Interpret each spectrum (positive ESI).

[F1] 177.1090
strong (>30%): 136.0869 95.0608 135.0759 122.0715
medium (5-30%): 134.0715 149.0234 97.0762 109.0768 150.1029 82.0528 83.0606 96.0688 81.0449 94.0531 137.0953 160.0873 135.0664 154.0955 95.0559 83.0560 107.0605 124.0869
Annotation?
Unassigned. Elutes at 765 s.

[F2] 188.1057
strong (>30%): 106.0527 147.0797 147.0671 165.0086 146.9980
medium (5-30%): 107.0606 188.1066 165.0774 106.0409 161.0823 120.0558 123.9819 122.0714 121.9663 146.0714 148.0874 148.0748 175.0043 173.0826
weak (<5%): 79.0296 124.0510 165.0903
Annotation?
Low-mass fragments fit 173.0826 C9H9N4+, 161.0823 C8H9N4+, 148.0874 C8H10N3+, 147.0671 C7H7N4+, 146.0714 C8H8N3+, 122.0714 C6H8N3+, 120.0558 C6H6N3+. Elutes at 748 s.

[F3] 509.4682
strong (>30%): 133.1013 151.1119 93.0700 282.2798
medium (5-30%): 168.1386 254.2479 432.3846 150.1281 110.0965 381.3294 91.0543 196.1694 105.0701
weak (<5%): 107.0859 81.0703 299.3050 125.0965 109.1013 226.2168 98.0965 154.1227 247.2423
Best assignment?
Best ion formula, uncertain: C31H61N2O3+. Another ion of the same compound would help confirm this. Estimated probability 0.88. Elutes at 713 s.
Peak assignments: 432.3846 C28H50NO2+; 282.2798 C18H36NO+; 254.2479 C16H32NO+; 226.2168 C14H28NO+; 196.1694 C12H22NO+; 168.1386 C10H18NO+; 151.1119 C10H15O+; 150.1281 C10H16N+; 133.1013 C10H13+; 125.0965 C8H13O+; 110.0965 C7H12N+; 109.1013 C8H13+; 107.0859 C8H11+; 105.0701 C8H9+; 93.0700 C7H9+; 91.0543 C7H7+; 81.0703 C6H9+

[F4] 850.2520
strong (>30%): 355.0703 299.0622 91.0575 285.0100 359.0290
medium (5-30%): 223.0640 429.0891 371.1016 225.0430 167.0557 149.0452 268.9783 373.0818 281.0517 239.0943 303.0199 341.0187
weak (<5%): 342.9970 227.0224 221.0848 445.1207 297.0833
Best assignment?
Reads as siloxane background ion. Estimated probability 0.95. Elutes at 727 s.

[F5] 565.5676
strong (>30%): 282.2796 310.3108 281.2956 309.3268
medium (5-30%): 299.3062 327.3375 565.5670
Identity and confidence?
Likely N-[2-(hexadecanoylamino)ethyl]octadecanamide, CCCCCCCCCCCCCCCCCC(=O)NCCNC(=O)CCCCCCCCCCCCCCC or a close isomer (C36H72N2O2, [M+H]+). Class: Fatty Acyls. Estimated probability 0.73. Elutes at 727 s.
Peak assignments: 565.5670 precursor; 327.3375 C20H43N2O+; 310.3108 C20H40NO+; 309.3268 C20H41N2+; 299.3062 C18H39N2O+; 282.2796 C18H36NO+; 281.2956 C18H37N2+
Possible structures for C36H72N2O2 [M+H]+ (probability): N-[2-(hexadecanoylamino)ethyl]octadecanamide, CCCCCCCCCCCCCCCCCC(=O)NCCNC(=O)CCCCCCCCCCCCCCC 0.73; other 0.27

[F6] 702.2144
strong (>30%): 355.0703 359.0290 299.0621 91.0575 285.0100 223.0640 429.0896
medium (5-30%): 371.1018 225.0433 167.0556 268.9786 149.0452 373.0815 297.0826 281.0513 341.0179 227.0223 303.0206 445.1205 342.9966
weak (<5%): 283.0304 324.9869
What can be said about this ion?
Reads as siloxane background ion. Estimated probability 0.95. Elutes at 731 s.

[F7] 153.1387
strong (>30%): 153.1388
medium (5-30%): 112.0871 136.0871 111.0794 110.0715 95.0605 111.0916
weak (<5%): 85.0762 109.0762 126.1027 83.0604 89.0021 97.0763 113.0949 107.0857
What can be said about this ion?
Best ion formula, uncertain: C9H17N2+. The call may need more than this one scan. Elutes at 756 s.

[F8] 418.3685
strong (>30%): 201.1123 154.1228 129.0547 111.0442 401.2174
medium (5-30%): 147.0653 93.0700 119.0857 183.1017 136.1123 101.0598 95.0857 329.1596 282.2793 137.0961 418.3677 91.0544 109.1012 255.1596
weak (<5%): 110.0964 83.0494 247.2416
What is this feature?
The ion is C27H48NO2+. Another ion of the same compound would help confirm this. Elutes at 707 s.

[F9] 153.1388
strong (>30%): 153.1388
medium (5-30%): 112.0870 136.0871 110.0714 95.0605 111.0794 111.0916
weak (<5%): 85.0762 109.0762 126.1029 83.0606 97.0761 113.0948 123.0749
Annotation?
Best ion formula, uncertain: C9H17N2+. The call may need more than this one scan. Elutes at 726 s.

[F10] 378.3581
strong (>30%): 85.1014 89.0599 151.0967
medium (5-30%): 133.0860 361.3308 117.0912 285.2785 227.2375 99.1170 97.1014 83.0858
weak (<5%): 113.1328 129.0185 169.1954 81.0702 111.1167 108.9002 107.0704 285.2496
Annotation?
Tentatively 1-[1-(1-dodecoxypropan-2-yloxy)propan-2-yloxy]propan-2-ol, CCCCCCCCCCCCOCC(C)OCC(C)OCC(C)O or a related isomer (C21H44O4, [M+NH4]+). Estimated probability 0.57. Elutes at 705 s.
Peak assignments: 361.3308 C21H45O4+; 285.2785 C18H37O2+; 169.1954 C12H25+; 151.0967 C6H15O4+; 117.0912 C6H13O2+; 113.1328 C8H17+; 99.1170 C7H15+; 97.1014 C7H13+; 85.1014 C6H13+; 83.0858 C6H11+
Possible structures for C21H44O4 [M+NH4]+ (probability): 1-[1-(1-dodecoxypropan-2-yloxy)propan-2-yloxy]propan-2-ol, CCCCCCCCCCCCOCC(C)OCC(C)OCC(C)O 0.57; 2-[2-(2-pentadecoxyethoxy)ethoxy]ethanol, CCCCCCCCCCCCCCCOCCOCCOCCO 0.05; 2-[2-(2-dodecoxypropoxy)propoxy]propan-1-ol, CCCCCCCCCCCCOC(C)COC(C)COC(C)CO 0.03; other 0.35

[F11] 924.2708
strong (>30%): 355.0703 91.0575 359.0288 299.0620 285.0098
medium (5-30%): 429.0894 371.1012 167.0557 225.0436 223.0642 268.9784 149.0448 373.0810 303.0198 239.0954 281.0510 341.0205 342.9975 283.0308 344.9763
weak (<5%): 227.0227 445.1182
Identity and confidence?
Reads as siloxane background ion. Estimated probability 0.95. Elutes at 727 s.

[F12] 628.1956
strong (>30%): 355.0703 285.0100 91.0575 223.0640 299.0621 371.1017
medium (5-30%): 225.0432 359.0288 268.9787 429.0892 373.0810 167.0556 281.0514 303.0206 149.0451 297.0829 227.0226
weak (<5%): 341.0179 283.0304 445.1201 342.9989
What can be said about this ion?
Reads as siloxane background ion. Estimated probability 0.95. Elutes at 700 s.

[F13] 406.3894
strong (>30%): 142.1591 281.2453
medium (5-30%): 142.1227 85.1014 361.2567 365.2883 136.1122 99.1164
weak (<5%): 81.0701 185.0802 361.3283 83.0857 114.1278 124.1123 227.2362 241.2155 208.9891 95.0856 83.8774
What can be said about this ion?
Low-mass fragments fit 142.1591 C9H20N+, 142.1227 C8H16NO+, 136.1122 C9H14N+, 85.1014 C6H13+. Elutes at 705 s.

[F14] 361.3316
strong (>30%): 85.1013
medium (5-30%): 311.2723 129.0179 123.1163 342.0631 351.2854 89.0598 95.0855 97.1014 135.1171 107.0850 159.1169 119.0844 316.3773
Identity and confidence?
Ion C21H45O4+, likely [M+H]+ of C21H44O4; structure open. Estimated probability 0.83. Elutes at 706 s.
Peak assignments: 135.1171 C10H15+; 123.1163 C9H15+; 107.0850 C8H11+; 97.1014 C7H13+; 95.0855 C7H11+; 85.1013 C6H13+
Possible structures for C21H44O4 [M+H]+ (probability): 2-[2-(2-pentadecoxyethoxy)ethoxy]ethanol, CCCCCCCCCCCCCCCOCCOCCOCCO 0.11; other 0.89

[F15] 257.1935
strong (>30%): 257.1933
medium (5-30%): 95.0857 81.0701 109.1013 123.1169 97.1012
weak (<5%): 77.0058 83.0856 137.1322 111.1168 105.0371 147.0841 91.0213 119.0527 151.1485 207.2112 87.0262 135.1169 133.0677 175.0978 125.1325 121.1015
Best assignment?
Ion C15H29OS+, likely [M+H]+ of C15H28OS; structure open. Estimated probability 0.90. Elutes at 730 s.
Peak assignments: 257.1933 precursor; 207.2112 C15H27+; 151.1485 C11H19+; 147.0841 C7H15OS+; 137.1322 C10H17+; 135.1169 C10H15+; 133.0677 C6H13OS+; 125.1325 C9H17+; 123.1169 C9H15+; 121.1015 C9H13+; 119.0527 C5H11OS+; 111.1168 C8H15+; 109.1013 C8H13+; 105.0371 C4H9OS+; 97.1012 C7H13+; 95.0857 C7H11+; 91.0213 C3H7OS+; 87.0262 C4H7S+; 83.0856 C6H11+; 81.0701 C6H9+; 77.0058 C2H5OS+

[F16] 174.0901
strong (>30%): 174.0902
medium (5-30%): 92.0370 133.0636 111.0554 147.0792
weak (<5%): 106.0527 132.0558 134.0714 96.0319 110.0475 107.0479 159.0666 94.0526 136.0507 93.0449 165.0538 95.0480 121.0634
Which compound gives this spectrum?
Neutral losses: HCN to 147.0792. Low-mass fragments fit 134.0714 C7H8N3+, 132.0558 C7H6N3+. Elutes at 732 s.

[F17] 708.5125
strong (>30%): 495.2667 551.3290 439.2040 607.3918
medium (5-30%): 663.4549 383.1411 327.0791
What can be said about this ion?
Reads as siloxane background ion. A better scan would help confirm this. Estimated probability 0.93. Elutes at 709 s.

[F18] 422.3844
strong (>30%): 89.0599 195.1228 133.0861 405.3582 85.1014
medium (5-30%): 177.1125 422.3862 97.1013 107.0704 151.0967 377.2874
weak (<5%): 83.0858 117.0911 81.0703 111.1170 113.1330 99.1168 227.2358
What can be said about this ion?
Tentatively 2-[2-[2-(2-pentadecoxyethoxy)ethoxy]ethoxy]ethanol, CCCCCCCCCCCCCCCOCCOCCOCCOCCO or a related isomer (C23H48O5, [M+NH4]+). Estimated probability 0.55. Elutes at 704 s.
Peak assignments: 422.3862 precursor; 405.3582 C23H49O5+; 195.1228 C8H19O5+; 151.0967 C6H15O4+; 107.0704 C4H11O3+; 97.1013 C7H13+; 85.1014 C6H13+; 83.0858 C6H11+
Possible structures for C23H48O5 [M+NH4]+ (probability): 2-[2-[2-(2-pentadecoxyethoxy)ethoxy]ethoxy]ethanol, CCCCCCCCCCCCCCCOCCOCCOCCOCCO 0.55; other 0.45

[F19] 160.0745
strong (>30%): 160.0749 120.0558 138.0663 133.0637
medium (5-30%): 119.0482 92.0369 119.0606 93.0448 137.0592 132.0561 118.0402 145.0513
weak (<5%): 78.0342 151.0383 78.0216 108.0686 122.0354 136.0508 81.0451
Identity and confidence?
Neutral losses: HCN to 133.0637. Low-mass fragments fit 145.0513 C7H5N4+, 132.0561 C7H6N3+, 120.0558 C6H6N3+, 119.0606 C7H7N2+, 118.0402 C6H4N3+, 93.0448 C5H5N2+. Elutes at 730 s.

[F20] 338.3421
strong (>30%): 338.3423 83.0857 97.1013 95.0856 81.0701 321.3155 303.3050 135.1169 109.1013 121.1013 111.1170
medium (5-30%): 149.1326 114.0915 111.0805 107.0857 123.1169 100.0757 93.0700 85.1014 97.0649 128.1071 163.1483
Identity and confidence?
Ion C22H44NO+, likely [M+H]+ of C22H43NO; structure open. Class: Fatty Acyls. Estimated probability 0.98. Elutes at 744 s.
Peak assignments: 338.3423 precursor; 321.3155 C22H41O+; 303.3050 C22H39+; 163.1483 C12H19+; 149.1326 C11H17+; 135.1169 C10H15+; 128.1071 C7H14NO+; 123.1169 C9H15+; 121.1013 C9H13+; 114.0915 C6H12NO+; 111.1170 C8H15+; 111.0805 C7H11O+; 109.1013 C8H13+; 107.0857 C8H11+; 100.0757 C5H10NO+; 97.1013 C7H13+; 97.0649 C6H9O+; 95.0856 C7H11+; 93.0700 C7H9+; 85.1014 C6H13+; 83.0857 C6H11+; 81.0701 C6H9+

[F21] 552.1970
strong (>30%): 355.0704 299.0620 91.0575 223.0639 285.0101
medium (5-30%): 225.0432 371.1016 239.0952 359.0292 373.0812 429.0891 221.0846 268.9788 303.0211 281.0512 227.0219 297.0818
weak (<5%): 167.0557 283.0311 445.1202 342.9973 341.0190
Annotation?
Reads as siloxane background ion. Estimated probability 0.95. Elutes at 753 s.

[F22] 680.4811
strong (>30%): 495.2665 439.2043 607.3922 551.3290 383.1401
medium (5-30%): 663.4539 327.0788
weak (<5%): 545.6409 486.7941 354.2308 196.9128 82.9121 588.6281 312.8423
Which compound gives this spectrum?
Likely Tris(2,4-di-tert-butylphenyl)phosphate, CC(C)(C)c1ccc(OP(=O)(Oc2ccc(C(C)(C)C)cc2C(C)(C)C)Oc2ccc(C(C)(C)C)cc2C(C)(C)C)c(C(C)(C)C)c1 (C42H63O4P, [M+NH4]+). Class: Organic phosphoric acids and derivatives. Estimated probability 0.84. Elutes at 714 s.
Peak assignments: 663.4539 C42H64O4P+; 607.3922 C38H56O4P+; 551.3290 C34H48O4P+; 495.2665 C30H40O4P+; 439.2043 C26H32O4P+; 383.1401 C22H24O4P+; 327.0788 C18H16O4P+
Possible structures for C42H63O4P [M+NH4]+ (probability): Tris(2,4-di-tert-butylphenyl)phosphate, CC(C)(C)c1ccc(OP(=O)(Oc2ccc(C(C)(C)C)cc2C(C)(C)C)Oc2ccc(C(C)(C)C)cc2C(C)(C)C)c(C(C)(C)C)c1 0.84; other 0.16

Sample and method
Source given for the study: environmental samples
Acquired on: Q Exactive
Study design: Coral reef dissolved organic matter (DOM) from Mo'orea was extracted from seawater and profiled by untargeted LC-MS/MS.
Material: seawater DOM (PPL extract)
Method: Q Exactive LC-MS/MS, PPL extract
Setting: coral reef, Mo'orea
Dataset: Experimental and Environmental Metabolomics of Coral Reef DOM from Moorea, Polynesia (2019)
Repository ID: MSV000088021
